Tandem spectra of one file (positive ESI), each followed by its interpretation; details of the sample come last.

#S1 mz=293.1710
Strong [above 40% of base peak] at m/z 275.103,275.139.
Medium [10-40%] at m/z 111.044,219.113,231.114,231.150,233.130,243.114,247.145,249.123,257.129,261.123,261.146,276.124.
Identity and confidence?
Precursor loses CH4O to 261.146. Small ions: 111.044 C6H7O2+. RT = 0.6 min

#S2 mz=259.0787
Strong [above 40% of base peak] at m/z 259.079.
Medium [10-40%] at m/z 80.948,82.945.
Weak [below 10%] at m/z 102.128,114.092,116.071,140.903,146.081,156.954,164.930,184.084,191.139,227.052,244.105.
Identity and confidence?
Small ions: 116.071 C5H10NO2+. RT = 0.7 min

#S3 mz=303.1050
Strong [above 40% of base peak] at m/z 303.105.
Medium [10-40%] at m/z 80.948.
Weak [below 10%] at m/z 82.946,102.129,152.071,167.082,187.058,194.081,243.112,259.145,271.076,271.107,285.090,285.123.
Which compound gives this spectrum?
Small ions: 167.082 C8H11N2O2+, 152.071 C8H10NO2+. RT = 0.7 min

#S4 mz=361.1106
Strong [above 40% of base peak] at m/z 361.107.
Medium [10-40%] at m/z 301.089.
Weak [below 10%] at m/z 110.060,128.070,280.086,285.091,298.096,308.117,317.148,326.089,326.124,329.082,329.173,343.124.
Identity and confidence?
Small ions: 110.060 C6H8NO+. RT = 2.4 min

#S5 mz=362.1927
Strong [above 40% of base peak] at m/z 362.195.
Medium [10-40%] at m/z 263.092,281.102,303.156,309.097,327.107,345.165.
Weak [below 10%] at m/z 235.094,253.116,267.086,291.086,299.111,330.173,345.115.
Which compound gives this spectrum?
Unknown. RT = 2.6 min

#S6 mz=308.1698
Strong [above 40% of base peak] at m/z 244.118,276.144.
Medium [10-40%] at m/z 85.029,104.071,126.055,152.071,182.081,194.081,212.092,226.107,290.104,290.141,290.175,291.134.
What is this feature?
Best ion formula, uncertain: C13H26NO7+. This ion alone may not settle the call. (p = 0.61). RT = 3.1 min.
Fragment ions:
- 276.144: C12H22NO6+ (CH4O lost)
- 212.092: C10H14NO4+ (C3H12O3 lost)
- 194.081: C10H12NO3+ (C3H14O4 lost)
- 152.071: C8H10NO2+ (C5H16O5 lost)
- 126.055: C6H8NO2+ (C7H18O5 lost)
- 104.071: C4H10NO2+
- 85.029: C4H5O2+

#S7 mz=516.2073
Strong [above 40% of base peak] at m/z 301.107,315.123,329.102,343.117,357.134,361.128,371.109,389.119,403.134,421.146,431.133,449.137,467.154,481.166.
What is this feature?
Best ion formula, uncertain: C23H34NO12+. RT = 6.2 min

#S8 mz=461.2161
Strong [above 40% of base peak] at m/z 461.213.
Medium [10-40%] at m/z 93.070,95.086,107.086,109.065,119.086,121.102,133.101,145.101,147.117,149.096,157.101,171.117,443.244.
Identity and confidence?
Best ion formula, uncertain: C23H34NaO8+. This ion alone may not settle the call. (p = 0.51). RT = 9.8 min.
Fragment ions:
- 461.213: precursor
- 171.117: C13H15+
- 157.101: C12H13+
- 149.096: C10H13O+
- 147.117: C11H15+
- 145.101: C11H13+
- 133.101: C10H13+
- 121.102: C9H13+
- 119.086: C9H11+
- 109.065: C7H9O+
- 107.086: C8H11+
- 95.086: C7H11+
- 93.070: C7H9+

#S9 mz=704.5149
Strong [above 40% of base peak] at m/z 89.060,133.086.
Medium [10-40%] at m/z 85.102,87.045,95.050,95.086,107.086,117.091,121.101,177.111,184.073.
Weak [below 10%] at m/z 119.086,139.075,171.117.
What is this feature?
C34H74NO13+; most likely C34H70O13 as [M+NH4]+. No structure assigned. (p = 0.81). RT = 10.3 min.
Structure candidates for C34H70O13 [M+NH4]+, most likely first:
- CCCCCCCCCCOCCOCCOCCOCCOCCOCCOCCOCCOCCOCCOCCOCCO 41%
- CCCCCCCCCCC(O)COCCOCCOCCOCCOCCOCCOCCOCCOCCOCCOCCO 4%
- none of these 55%
Fragment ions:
- 184.073: C9H12O4+•
- 171.117: C13H15+
- 139.075: C8H11O2+
- 133.086: C6H13O3+
- 121.101: C9H13+
- 119.086: C9H11+
- 117.091: C6H13O2+
- 107.086: C8H11+
- 95.086: C7H11+
- 95.050: C6H7O+
- 89.060: C4H9O2+
- 87.045: C4H7O2+
- 85.102: C6H13+

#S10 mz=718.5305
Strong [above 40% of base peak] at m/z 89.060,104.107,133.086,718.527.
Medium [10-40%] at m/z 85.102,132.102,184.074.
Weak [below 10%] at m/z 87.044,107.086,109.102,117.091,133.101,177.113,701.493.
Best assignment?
Best ion formula, uncertain: C35H76NO13+. (p = 0.74). RT = 10.5 min.
Fragment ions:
- 718.527: precursor
- 184.074: C9H12O4+•
- 177.113: C8H17O4+
- 133.101: C10H13+
- 133.086: C6H13O3+
- 117.091: C6H13O2+
- 109.102: C8H13+
- 107.086: C8H11+
- 89.060: C4H9O2+
- 87.044: C4H7O2+
- 85.102: C6H13+

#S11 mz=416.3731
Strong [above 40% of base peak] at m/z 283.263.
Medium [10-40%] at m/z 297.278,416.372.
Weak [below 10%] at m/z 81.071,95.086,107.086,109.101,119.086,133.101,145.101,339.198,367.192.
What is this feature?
Best ion formula, uncertain: C24H50NO4+. (p = 0.80). RT = 10.6 min.
Fragment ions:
- 416.372: precursor
- 283.263: C18H35O2+ (C6H15NO2 lost)

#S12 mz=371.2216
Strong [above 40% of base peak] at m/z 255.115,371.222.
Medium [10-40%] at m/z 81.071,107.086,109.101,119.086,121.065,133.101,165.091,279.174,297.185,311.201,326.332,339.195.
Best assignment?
The ion is C23H31O4+. (p = 0.99). RT = 10.7 min.
Fragment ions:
- 371.222: precursor
- 339.195: C22H27O3+ (CH4O lost)
- 311.201: C21H27O2+ (C2H4O2 lost)
- 297.185: C20H25O2+ (C3H6O2 lost)
- 165.091: C10H13O2+
- 133.101: C10H13+
- 121.065: C8H9O+
- 119.086: C9H11+
- 109.101: C8H13+
- 107.086: C8H11+
- 81.071: C6H9+

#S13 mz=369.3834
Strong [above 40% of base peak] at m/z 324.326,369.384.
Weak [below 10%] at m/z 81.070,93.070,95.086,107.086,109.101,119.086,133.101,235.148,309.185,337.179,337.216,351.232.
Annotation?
[M+H]+ of C23H48N2O; probably Stearamidopropyl dimethylamine, CCCCCCCCCCCCCCCCCC(=O)NCCCN(C)C or a near isomer. (p = 0.78). RT = 10.8 min.
Structure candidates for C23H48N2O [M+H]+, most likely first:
- Stearamidopropyl dimethylamine, CCCCCCCCCCCCCCCCCC(=O)NCCCN(C)C 78%
- none of these 22%
Fragment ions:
- 369.384: precursor
- 324.326: C21H42NO+ (C2H7N lost)

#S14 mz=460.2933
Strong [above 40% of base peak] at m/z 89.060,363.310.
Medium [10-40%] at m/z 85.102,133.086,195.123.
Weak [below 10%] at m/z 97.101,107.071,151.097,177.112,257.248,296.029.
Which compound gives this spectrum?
[M+NH4]+ of C20H42O8S; probably CCCCCCCCCCCCOCCOCCOCCOCCOS(=O)(=O)O or a near isomer. Class: Organic sulfuric acids and derivatives. (p = 0.75). RT = 11.2 min.
Structure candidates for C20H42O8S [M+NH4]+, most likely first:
- CCCCCCCCCCCCOCCOCCOCCOCCOS(=O)(=O)O 75%
- none of these 25%
Fragment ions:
- 363.310: C20H43O5+ (H3NO3S lost)
- 257.248: C16H33O2+
- 195.123: C8H19O5+
- 177.112: C8H17O4+
- 151.097: C6H15O4+
- 133.086: C6H13O3+
- 107.071: C4H11O3+
- 89.060: C4H9O2+
- 85.102: C6H13+

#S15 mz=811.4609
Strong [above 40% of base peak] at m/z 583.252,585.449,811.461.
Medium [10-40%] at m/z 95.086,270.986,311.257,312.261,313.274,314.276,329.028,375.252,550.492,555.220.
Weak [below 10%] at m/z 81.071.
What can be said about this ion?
Small ions: 95.086 C7H11+, 81.071 C6H9+. RT = 13.0 min

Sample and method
Source given for the study: environmental samples
Instrument: Q Exactive
Study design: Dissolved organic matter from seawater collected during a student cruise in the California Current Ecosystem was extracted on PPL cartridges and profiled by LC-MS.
Run details: material: seawater dissolved organic matter; setting: California Current Ecosystem, open ocean; extract: solid-phase extraction, PPL cartridge
Title: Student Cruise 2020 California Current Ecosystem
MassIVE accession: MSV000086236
